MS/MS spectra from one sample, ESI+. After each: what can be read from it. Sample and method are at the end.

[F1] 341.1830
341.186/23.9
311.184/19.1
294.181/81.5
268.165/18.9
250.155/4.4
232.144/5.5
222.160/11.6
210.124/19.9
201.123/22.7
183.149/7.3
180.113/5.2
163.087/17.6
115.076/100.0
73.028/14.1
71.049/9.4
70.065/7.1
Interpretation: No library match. Ranked ion formulas (unconfirmed): C15H25N4O5+, score 0.20. Low-mass fragments fit 115.076 C6H11O2+, 73.028 C3H5O2+, 70.065 C4H8N+. Elutes at 206 s.

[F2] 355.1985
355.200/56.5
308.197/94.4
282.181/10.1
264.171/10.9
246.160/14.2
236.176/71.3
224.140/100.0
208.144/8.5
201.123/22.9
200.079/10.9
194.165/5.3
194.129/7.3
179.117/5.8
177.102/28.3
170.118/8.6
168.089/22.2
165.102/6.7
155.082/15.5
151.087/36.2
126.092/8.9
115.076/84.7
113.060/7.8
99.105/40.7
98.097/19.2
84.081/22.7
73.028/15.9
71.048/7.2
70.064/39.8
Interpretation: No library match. Ranked ion formulas (unconfirmed): C16H27N4O5+, score 0.24. Low-mass fragments fit 126.092 C7H12NO+, 115.076 C6H11O2+, 113.060 C6H9O2+, 98.097 C6H12N+, 84.081 C5H10N+, 73.028 C3H5O2+, 70.064 C4H8N+. Possible markers: 84.081 (lysine or pipecolate immonium), 70.064 (proline immonium). Elutes at 206 s.

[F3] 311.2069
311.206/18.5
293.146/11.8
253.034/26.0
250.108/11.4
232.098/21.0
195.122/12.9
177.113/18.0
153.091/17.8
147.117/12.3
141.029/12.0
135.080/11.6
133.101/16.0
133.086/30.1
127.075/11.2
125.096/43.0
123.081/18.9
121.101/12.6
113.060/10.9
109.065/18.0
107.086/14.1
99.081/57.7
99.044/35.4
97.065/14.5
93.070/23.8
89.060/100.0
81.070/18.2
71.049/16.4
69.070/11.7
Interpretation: Ion formula probably C14H31O7+. (p = 0.65). Elutes at 203 s.
Candidates for C14H30O7 [M+H]+, with the chance of each: CCC(CO)(CO)COCCOCCOCCOCCO, p=0.26; none of these, p=0.74
Peak assignments: 69.070 C5H9+; 71.049 C4H7O+; 81.070 C6H9+; 89.060 C4H9O2+; 93.070 C7H9+; 97.065 C6H9O+; 99.044 C5H7O2+; 99.081 C6H11O+; 107.086 C8H11+; 109.065 C7H9O+; 113.060 C6H9O2+; 121.101 C9H13+; 123.081 C8H11O+; 125.096 C8H13O+; 127.075 C7H11O2+; 133.086 C6H13O3+; 133.101 C10H13+; 135.080 C9H11O+; 147.117 C11H15+; 153.091 C9H13O2+; 177.113 C8H17O4+; 195.122 C8H19O5+; 311.206 C14H31O7+ precursor

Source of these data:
Study organism: Cyanobacteria
MS platform: Q Exactive
Study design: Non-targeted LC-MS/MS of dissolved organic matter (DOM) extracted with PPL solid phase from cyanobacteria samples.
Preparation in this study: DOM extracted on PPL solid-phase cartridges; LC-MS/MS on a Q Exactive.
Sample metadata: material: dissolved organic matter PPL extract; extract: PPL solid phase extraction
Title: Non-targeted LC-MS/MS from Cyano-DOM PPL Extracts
